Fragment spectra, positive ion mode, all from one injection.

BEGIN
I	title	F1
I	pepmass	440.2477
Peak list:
86.0965   9 [C5H12N+]
116.0694   22 [C5H10NO2+]
129.1046   8
167.1163   13 [C9H15N2O+]
173.0904   18 [C7H13N2O3+]
181.1301   14 [C8H15N5+•]
183.1481   9 [C10H19N2O+]
196.0607   7
199.1407   11
201.1187   7
211.1036   9 [C5H15N4O5+]
211.1411   12 [C9H17N5O+•]
212.0974   26
213.1187   13 [C5H17N4O5+]
215.1380   13 [C10H19N2O3+]
217.1160   6
227.1009   34 [C10H15N2O4+]
230.1125   12 [C9H16N3O4+]
244.1270   7 [C10H18N3O4+]
282.1824   6
283.1630   8 [C14H23N2O4+]
325.1850   18 [C15H25N4O4+]
327.1598   15
328.1793   12
421.2117   8
438.1945   16
438.2220   16
440.2477   100 [C20H34N5O6+ (precursor)]
END
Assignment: Ion C20H34N5O6+, likely [M+H]+ of C20H33N5O6; structure open. A better scan would help confirm this. Eluted at 115 s.

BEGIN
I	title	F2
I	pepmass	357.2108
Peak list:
84.0831   18
86.0967   45 [C5H12N+]
116.0695   37 [C5H10NO2+]
120.0775   17
130.0500   27 [C5H8NO3+]
132.1021   71 [C6H14NO2+]
147.0749   37 [C5H11N2O3+]
147.1130   15 [C6H15N2O2+]
169.1015   16 [C13H13+]
175.1160   13
181.0962   66 [C9H13N2O2+]
183.1483   16 [C10H19N2O+]
187.1046   28
201.1231   13 [C9H17N2O3+]
209.0896   40 [C10H13N2O3+]
211.1468   29
215.1394   19 [C10H19N2O3+]
229.1542   27 [C11H21N2O3+]
242.1504   21
243.1283   49
244.1273   100 [C10H18N3O4+]
245.1071   26
339.2029   48 [C16H27N4O4+]
340.1836   57 [C16H26N3O5+]
341.1879   15
355.1455   13
355.1976   30
357.2101   90 [C16H29N4O5+ (precursor)]
END
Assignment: Ion formula probably C16H29N4O5+. Eluted at 111 s.

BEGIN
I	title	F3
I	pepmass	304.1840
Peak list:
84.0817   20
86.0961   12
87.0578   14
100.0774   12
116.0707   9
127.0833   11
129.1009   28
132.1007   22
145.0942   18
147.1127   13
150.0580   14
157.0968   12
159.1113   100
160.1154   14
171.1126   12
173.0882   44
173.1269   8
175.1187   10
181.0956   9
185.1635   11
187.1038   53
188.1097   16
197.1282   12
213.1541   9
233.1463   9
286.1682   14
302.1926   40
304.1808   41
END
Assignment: Ion formula probably C13H26N3O5+. A better scan would help confirm this. Eluted at 107 s.

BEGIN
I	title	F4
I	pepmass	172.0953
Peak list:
81.0701   7 [C6H9+]
84.0813   19 [C5H10N+]
85.0636   5 [C5H9O+]
86.0968   22 [C5H12N+]
89.0425   5
90.0513   10
98.0607   6 [C5H8NO+]
107.0481   19 [C7H7O+]
107.1401   4
116.0704   37 [C5H10NO2+]
126.0909   56 [C7H12NO+]
128.0253   10
128.1079   6
132.0681   5
138.0668   6 [C8H10O2+•]
139.0128   10
143.1203   32
143.9986   5
147.0093   5
151.0544   8
154.0654   6
155.0546   5
156.0950   5
157.1052   5
164.1145   6
165.0139   6
170.0879   5
172.0950   100
END
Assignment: Ion C8H14NO3+, likely [M+H]+ of C8H13NO3; structure open. Likely class: Carboxylic acids and derivatives. Eluted at 117 s.

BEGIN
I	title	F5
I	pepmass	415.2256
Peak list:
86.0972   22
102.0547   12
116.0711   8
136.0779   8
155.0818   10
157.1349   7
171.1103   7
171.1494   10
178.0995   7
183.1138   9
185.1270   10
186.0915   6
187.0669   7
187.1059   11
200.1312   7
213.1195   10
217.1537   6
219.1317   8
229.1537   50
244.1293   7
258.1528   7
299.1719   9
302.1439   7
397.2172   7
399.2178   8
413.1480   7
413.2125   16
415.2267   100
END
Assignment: Low-mass fragments fit 171.1494 C9H19N2O+, 116.0711 C5H10NO2+, 102.0547 C4H8NO2+. No confident formula. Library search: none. Eluted at 118 s.

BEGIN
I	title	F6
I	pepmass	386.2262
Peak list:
86.0955   4 [C5H12N+]
110.0732   8
116.0704   2 [C5H10NO2+]
120.0815   2
124.0758   2 [C7H10NO+]
129.1036   4
136.0745   6 [C8H10NO+]
143.1177   2 [C7H15N2O+]
152.0726   4
156.0758   9 [C6H10N3O2+]
170.0797   3 [C8H12NO3+]
173.0929   2 [C10H11N3+•]
173.1313   3 [C13H17+]
189.1256   3 [C13H17O+]
201.1152   2 [C13H15NO+•]
217.1168   6 [C9H17N2O4+]
231.1154   2
260.1930   2
269.1432   2
270.1386   2
286.1715   2
305.1525   2
340.2211   13 [C17H30N3O4+]
341.2111   2
342.2318   2
384.2071   6
384.2521   2
386.2268   100 [C18H32N3O6+ (precursor)]
END
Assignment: Ion formula probably C18H32N3O6+. A better scan would help confirm this. Eluted at 116 s.

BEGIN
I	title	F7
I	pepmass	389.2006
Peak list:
84.0442   15 [C4H6NO+]
86.0967   39 [C5H12N+]
129.0656   19 [C5H9N2O2+]
132.1017   40 [C6H14NO2+]
147.1115   16 [C6H15N2O2+]
171.1104   11
187.1090   14 [C11H13N3+•]
188.0714   13
195.0749   19 [C9H11N2O3+]
197.1279   19 [C10H17N2O2+]
203.1364   12
212.0979   14
213.0831   17
230.1171   15 [C14H16NO2+]
230.1358   16
240.0950   16 [C10H14N3O4+]
243.1283   19 [C6H19N4O6+]
244.1606   15
258.1049   25
272.1209   26 [C11H18N3O5+]
355.1845   28
370.2094   16
371.1896   59 [C16H27N4O6+]
372.1977   20 [C16H28N4O6+•]
373.1953   16
387.1775   13
387.2233   36
389.2019   100 [C16H29N4O7+ (precursor)]
END
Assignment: Ion formula probably C16H29N4O7+. Eluted at 108 s.
Structure candidates for C16H28N4O7 [M+H]+, most likely first: Gln-Glu-Ile, CCC(C)C(NC(=O)C(CCC(=O)O)NC(=O)C(N)CCC(N)=O)C(=O)O 0.17; none of these 0.83

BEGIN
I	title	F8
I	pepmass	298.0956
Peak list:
86.0963   8 [C5H12N+]
119.0364   4
136.0617   100 [C5H6N5+ protonated adenine]
137.0632   10
141.1011   17 [C7H13N2O+]
163.0396   15
169.0955   13 [C8H13N2O2+]
175.1188   5
187.1058   7
208.0593   31 [C11H6N5+]
209.0648   6
229.1530   55
296.1768   8
298.0963   36 [C11H16N5O3S+ (precursor)]
END
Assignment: [M+H]+ of C11H15N5O3S, probably 5'-methylthioadenosine, CSCC1OC(n2cnc3c(N)ncnc32)C(O)C1O. Eluted at 112 s.
Structure candidates for C11H15N5O3S [M+H]+, most likely first: 5'-methylthioadenosine, CSCC1OC(n2cnc3c(N)ncnc32)C(O)C1O 0.77; CSC1C(O)C(CO)OC1n1cnc2c(N)ncnc21 0.05; none of these 0.18

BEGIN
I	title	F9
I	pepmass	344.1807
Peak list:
84.0816   18
86.0964   63 [C5H12N+]
116.0701   19 [C5H10NO2+]
118.0861   22 [C5H12NO2+]
129.1018   21 [C6H13N2O+]
131.1227   17
136.0772   24
143.1189   16
157.0957   32 [C7H13N2O2+]
175.1113   17 [C12H15O+]
181.0961   51 [C9H13N2O2+]
185.0922   20 [C8H13N2O3+]
189.1225   17 [C8H17N2O3+]
200.1368   17
201.1261   17 [C14H17O+]
212.1070   19 [C14H14NO+]
213.0872   34 [C9H13N2O4+]
213.1196   25
215.1353   39
229.1178   41 [C10H17N2O4+]
229.1522   31 [C11H21N2O3+]
247.1120   24
267.1234   18 [C14H19O5+]
308.1590   18 [C15H22N3O4+]
325.1812   19
326.1680   28 [C15H24N3O5+]
342.1999   61
344.1811   100 [C15H26N3O6+ (precursor)]
END
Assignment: Ion C15H26N3O6+, likely [M+H]+ of C15H25N3O6; structure open. A better scan would help confirm this. Eluted at 118 s.
Structure candidates for C15H25N3O6 [M+H]+, most likely first: Glu-Val-Pro, CC(C)C(NC(=O)C(N)CCC(=O)O)C(=O)N1CCCC1C(=O)O 0.14; none of these 0.86

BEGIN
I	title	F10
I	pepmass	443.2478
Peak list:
86.0964   7 [C5H12N+]
87.0560   4 [C3H7N2O+]
100.0758   3 [C5H10NO+]
116.0702   12 [C5H10NO2+]
136.0744   4 [C8H10NO+]
171.0762   4 [C7H11N2O3+]
181.0939   4
181.1320   9 [C10H17N2O+]
184.1138   3
199.1435   9 [C10H19N2O2+]
201.1233   8 [C9H17N2O3+]
212.0984   5
213.0867   4 [C9H13N2O4+]
215.1378   8 [C10H19N2O3+]
227.1002   18 [C10H15N2O4+]
228.1046   4
228.1346   4
230.1130   7 [C9H16N3O4+]
244.1265   5 [C10H18N3O4+]
245.1151   3
282.1770   5
300.1862   4
327.1964   5
328.1834   12 [C15H26N3O5+]
426.2235   5 [C20H32N3O7+]
440.2615   3
441.2358   9
443.2487   100 [C20H35N4O7+ (precursor)]
END
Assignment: Ion formula probably C20H35N4O7+. Eluted at 115 s.

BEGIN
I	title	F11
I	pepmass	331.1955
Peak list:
84.0819   9
86.0974   57
116.0687   17
118.0875   9
127.0856   20 [C6H11N2O+]
132.1023   13 [C6H14NO2+]
141.1003   14
155.0806   10 [C7H11N2O2+]
171.1044   9
173.0930   29 [C10H11N3+•]
175.0835   26
186.1219   38 [C8H16N3O2+]
187.1132   18
199.1107   19 [C12H13N3+•]
200.0984   28
201.0862   52 [C8H13N2O4+]
211.1419   22 [C11H19N2O2+]
214.1152   35
215.1221   16
217.1154   100
218.1190   10
221.0897   44 [C11H13N2O3+]
243.1313   8 [C11H19N2O4+]
297.1402   10
312.1584   11
313.1873   11 [C14H25N4O4+]
314.1701   14 [C14H24N3O5+]
331.1991   38 [C14H27N4O5+ (precursor)]
END
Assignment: Ion C14H27N4O5+, likely [M+H]+ of C14H26N4O5; structure open. Eluted at 107 s.

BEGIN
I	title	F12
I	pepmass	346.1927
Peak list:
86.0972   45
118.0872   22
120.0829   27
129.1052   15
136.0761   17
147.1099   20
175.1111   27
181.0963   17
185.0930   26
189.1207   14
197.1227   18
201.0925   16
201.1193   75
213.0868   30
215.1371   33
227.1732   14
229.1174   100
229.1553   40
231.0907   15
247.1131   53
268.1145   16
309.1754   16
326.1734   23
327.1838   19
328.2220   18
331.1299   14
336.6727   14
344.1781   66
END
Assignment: Low-mass fragments fit 136.0761 C8H10NO+. Often a marker: 136.0761 (tyrosine immonium); isomers are possible. No confident formula. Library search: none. Eluted at 117 s.

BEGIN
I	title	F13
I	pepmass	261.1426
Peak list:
84.0428   8 [C4H6NO+]
84.0814   8 [C5H10N+]
85.0482   6
86.0979   43
104.0503   4
114.0557   4
120.0804   8 [C8H10N+]
129.1012   8 [C6H13N2O+]
130.0493   7 [C5H8NO3+]
130.0845   10 [C6H12NO2+]
130.1040   4
132.1012   80 [C6H14NO2+]
136.0749   4 [C8H10NO+]
144.0786   6
147.1099   8
159.0896   4
175.0869   4 [C10H11N2O+]
187.1451   4
189.1207   22
190.1256   4
198.1110   17 [C10H16NO3+]
199.1214   6
215.1143   4
215.1390   4 [C10H19N2O3+]
236.1424   4
243.1343   7 [C11H19N2O4+]
244.1137   14
261.1420   100 [C11H21N2O5+ (precursor)]
END
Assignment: [M+H]+ of C11H20N2O5; a weak lead is gamma-Glutamylleucine, CC(C)CC(NC(=O)CCC(N)C(=O)O)C(=O)O or something close to it. Likely class: Carboxylic acids and derivatives. Eluted at 109 s.
Structure candidates for C11H20N2O5 [M+H]+, most likely first: gamma-Glutamylleucine, CC(C)CC(NC(=O)CCC(N)C(=O)O)C(=O)O 0.52; gamma-Glu-Ile, CCC(C)C(NC(=O)CCC(N)C(=O)O)C(=O)O 0.14; none of these 0.34

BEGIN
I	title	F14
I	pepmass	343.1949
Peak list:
84.0450   17 [C4H6NO+]
86.0972   72
110.0714   19 [C5H8N3+]
114.0541   26 [C5H8NO2+]
115.0862   23 [C5H11N2O+]
116.0693   26 [C5H10NO2+]
129.1015   40 [C6H13N2O+]
143.1161   18 [C7H15N2O+]
155.1157   22
169.1293   29
175.1058   19 [C7H15N2O3+]
181.0934   26
183.1515   18
195.0765   19 [C9H11N2O3+]
197.1320   20
201.1567   29
212.0988   24
213.0827   27
229.1171   44 [C10H17N2O4+]
229.1525   61 [C11H21N2O3+]
247.1119   25
263.1388   18 [C14H19N2O3+]
286.1372   20 [C12H20N3O5+]
324.1867   33
325.1894   21
326.1743   38
341.6758   30
343.1973   100 [C15H27N4O5+ (precursor)]
END
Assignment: Ion formula probably C15H27N4O5+. A better scan would help confirm this. Eluted at 117 s.

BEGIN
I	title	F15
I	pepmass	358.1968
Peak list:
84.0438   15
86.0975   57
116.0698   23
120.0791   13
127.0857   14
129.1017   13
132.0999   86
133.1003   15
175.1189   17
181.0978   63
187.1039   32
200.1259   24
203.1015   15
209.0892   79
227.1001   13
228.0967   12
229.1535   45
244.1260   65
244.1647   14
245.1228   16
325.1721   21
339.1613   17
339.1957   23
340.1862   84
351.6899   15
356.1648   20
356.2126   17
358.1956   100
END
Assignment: Ion C16H28N3O6+, likely [M+H]+ of C16H27N3O6; structure open. Eluted at 113 s.

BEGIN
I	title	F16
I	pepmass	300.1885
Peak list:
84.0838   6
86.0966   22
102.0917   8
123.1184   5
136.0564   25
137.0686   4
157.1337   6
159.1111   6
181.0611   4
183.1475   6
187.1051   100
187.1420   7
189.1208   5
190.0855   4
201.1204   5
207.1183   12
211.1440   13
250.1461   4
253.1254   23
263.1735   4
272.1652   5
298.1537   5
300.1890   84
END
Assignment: Ion formula probably C14H26N3O4+. A better scan would help confirm this. Much of the strong signal is not assigned to this ion. Eluted at 107 s.

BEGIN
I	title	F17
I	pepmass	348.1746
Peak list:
86.0952   23 [C5H12N+]
102.0579   12
116.0704   22 [C5H10NO2+]
126.0549   13 [C6H8NO2+]
132.1006   18 [C6H14NO2+]
136.0747   23 [C8H10NO+]
144.0635   16
173.1267   13 [C8H17N2O2+]
183.1110   23 [C9H15N2O2+]
184.0988   14 [C12H12N2+•]
187.1017   15
189.0856   74 [C7H13N2O4+]
201.1235   37 [C9H17N2O3+]
207.1185   12
212.0894   14 [C10H14NO4+]
216.0976   42 [C8H14N3O4+]
217.0820   100 [C8H13N2O5+]
217.1299   14
229.1160   27 [C10H17N2O4+]
261.1415   13 [C11H21N2O5+]
279.1297   15
283.0923   13
329.1723   15
330.1664   21 [C14H24N3O6+]
330.1917   16
340.6833   15
346.1905   51
348.1760   56 [C14H26N3O7+ (precursor)]
END
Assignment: Ion formula probably C14H26N3O7+. Eluted at 107 s.
Structure candidates for C14H25N3O7 [M+H]+, most likely first: Ser-Glu-Ile, CCC(C)C(NC(=O)C(CCC(=O)O)NC(=O)C(N)CO)C(=O)O 0.14; Thr-Asp-Ile, CCC(C)C(NC(=O)C(CC(=O)O)NC(=O)C(N)C(C)O)C(=O)O 0.09; Ser-Glu-Leu, CC(C)CC(NC(=O)C(CCC(=O)O)NC(=O)C(N)CO)C(=O)O 0.08; none of these 0.69

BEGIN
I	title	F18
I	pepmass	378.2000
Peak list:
86.0970   4 [C5H12N+]
104.0535   4
116.0702   45 [C5H10NO2+]
119.0512   4
129.1014   4 [C6H13N2O+]
136.0747   93 [C8H10NO+]
137.0765   4
147.0417   5
150.0561   6
181.0913   4
201.1215   6 [C9H17N2O3+]
209.0931   5
217.1308   6
218.1123   6 [C8H16N3O4+]
229.1169   8 [C10H17N2O4+]
235.1443   6 [C13H19N2O2+]
246.1095   15 [C14H16NO3+]
263.1381   84 [C14H19N2O3+]
264.1401   15
279.1312   44 [C14H19N2O4+]
280.1325   5
358.1442   4
361.1740   10 [C19H25N2O5+]
376.1581   6
378.2005   100 [C19H28N3O5+ (precursor)]
END
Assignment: [M+H]+ of C19H27N3O5; a weak lead is Val-Tyr-Pro, CC(C)C(N)C(=O)NC(Cc1ccc(O)cc1)C(=O)N1CCCC1C(=O)O or something close to it. Likely class: Carboxylic acids and derivatives. Eluted at 115 s.
Structure candidates for C19H27N3O5 [M+H]+, most likely first: Val-Tyr-Pro, CC(C)C(N)C(=O)NC(Cc1ccc(O)cc1)C(=O)N1CCCC1C(=O)O 0.13; NCCCCC(=O)NC(Cc1ccc(O)cc1)C(=O)N1CCCC1C(=O)O (in silico) 0.11; Tyr-Val-Pro, CC(C)C(NC(=O)C(N)Cc1ccc(O)cc1)C(=O)N1CCCC1C(=O)O 0.07; none of these 0.69

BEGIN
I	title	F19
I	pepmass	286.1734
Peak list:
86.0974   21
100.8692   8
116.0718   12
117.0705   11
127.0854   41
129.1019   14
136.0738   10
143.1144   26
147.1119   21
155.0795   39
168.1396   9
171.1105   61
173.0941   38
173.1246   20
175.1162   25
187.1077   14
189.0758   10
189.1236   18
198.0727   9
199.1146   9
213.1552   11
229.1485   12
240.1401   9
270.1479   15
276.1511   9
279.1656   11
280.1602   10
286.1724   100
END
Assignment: Ion formula C13H24N3O4+; adduct and structure open. A better scan would help confirm this. Eluted at 109 s.

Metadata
Organism: Mus musculus
Acquired on: maXis
Preparation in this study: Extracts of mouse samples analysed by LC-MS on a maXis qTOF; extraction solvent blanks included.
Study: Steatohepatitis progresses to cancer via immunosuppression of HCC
Keywords: HCC, NAFLD, NASH
